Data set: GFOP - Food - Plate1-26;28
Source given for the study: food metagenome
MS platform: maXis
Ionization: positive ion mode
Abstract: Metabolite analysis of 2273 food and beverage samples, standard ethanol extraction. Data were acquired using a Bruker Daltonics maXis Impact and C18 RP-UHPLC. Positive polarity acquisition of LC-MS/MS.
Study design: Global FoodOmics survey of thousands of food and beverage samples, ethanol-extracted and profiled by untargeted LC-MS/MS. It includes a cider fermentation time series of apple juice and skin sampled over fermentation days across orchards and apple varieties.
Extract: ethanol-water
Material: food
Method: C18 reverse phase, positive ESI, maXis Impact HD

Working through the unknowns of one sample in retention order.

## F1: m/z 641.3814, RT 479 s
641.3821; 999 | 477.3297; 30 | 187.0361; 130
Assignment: Ion formula probably C39H54NaO6+. (p = 0.76).
Peak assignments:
- 187.0361: C9H8NaO3+
- 641.3821: precursor

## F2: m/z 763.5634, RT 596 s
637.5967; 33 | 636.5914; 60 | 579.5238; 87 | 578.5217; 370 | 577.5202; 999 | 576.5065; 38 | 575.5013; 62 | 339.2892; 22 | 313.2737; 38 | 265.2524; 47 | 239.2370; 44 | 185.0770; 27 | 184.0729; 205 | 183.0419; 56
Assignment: Ion formula probably C45H80O7P+. This ion alone may not settle the call. (p = 0.50).
Peak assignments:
- 183.0419: C5H12O5P+
- 184.0729: C9H12O4+•
- 239.2370: C16H31O+
- 265.2524: C18H33O+
- 575.5013: C37H67O4+
- 577.5202: C37H69O4+

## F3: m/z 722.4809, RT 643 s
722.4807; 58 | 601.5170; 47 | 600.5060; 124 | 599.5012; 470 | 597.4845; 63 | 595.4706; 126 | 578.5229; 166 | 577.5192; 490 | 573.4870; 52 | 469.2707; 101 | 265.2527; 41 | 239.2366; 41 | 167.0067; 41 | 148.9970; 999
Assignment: Ion C39H71NaO8P+, likely [M+Na]+ of C39H71O8P; structure open. What was isolated is the M+1 isotope of that ion. (p = 0.82)

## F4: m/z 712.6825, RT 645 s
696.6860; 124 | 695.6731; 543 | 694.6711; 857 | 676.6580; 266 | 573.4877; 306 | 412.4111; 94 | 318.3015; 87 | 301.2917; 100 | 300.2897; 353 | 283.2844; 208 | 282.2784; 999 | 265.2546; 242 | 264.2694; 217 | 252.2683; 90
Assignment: Ion C44H90NO5+, likely [M+H]+ of C44H89NO5; structure open. (p = 0.96).
Peak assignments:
- 252.2683: C17H34N+
- 264.2694: C18H34N+
- 265.2546: C18H33O+
- 282.2784: C18H36NO+
- 300.2897: C18H38NO2+
- 318.3015: C18H40NO3+
- 676.6580: C44H86NO3+ (loss of 2 H2O)
- 694.6711: C44H88NO4+ (loss of H2O)
